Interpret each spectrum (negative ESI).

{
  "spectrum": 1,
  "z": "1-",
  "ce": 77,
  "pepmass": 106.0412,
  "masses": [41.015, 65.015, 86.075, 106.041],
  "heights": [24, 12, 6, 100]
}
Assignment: Likely formula C5H5N3 ([M-H]-, ion C5H4N3-). Confidence 0.90. Retention time: 1008 s.
Peak assignments: m/z 65.015 C3HN2-; m/z 106.041 C5H4N3- (precursor)

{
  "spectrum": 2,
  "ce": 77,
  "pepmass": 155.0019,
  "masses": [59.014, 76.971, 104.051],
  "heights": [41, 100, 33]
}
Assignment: The ion is C3H7O5S-. This scan alone may not settle the call. Confidence 0.91. Retention time: 1008 s.
Structure candidates, most likely first: hydroxymethanesulfinic acid, O=S(O)CO as [M+CH3COO]-, p=16%; methyl 2,2-dihydroxyethanesulfonate, COS(=O)(=O)CC(O)O as [M-H]-, p=3%; hydroxy(2-hydroxyethoxy)methanesulfinic acid, O=S(O)C(O)OCCO as [M-H]-, p=3%; none of these, p=78%
Peak assignments: m/z 59.014 C2H3O2-; m/z 76.971 CHO2S-

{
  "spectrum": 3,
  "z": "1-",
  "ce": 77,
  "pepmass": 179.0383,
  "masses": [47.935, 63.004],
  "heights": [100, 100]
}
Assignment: Tentative composition C6H11O4S-. This scan alone may not settle the call. Retention time: 1008 s.

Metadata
Organism or sample type: Escherichia coli
Mass spectrometer: Thermo Orbitrap Exploris 240
Preparation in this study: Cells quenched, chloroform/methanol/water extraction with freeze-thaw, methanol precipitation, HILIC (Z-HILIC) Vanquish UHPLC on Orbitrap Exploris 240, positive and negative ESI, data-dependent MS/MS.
Strain: clinical isolate
Material: bacterial cell pellet
Dose: 4x MIC
Time: 4 h
Data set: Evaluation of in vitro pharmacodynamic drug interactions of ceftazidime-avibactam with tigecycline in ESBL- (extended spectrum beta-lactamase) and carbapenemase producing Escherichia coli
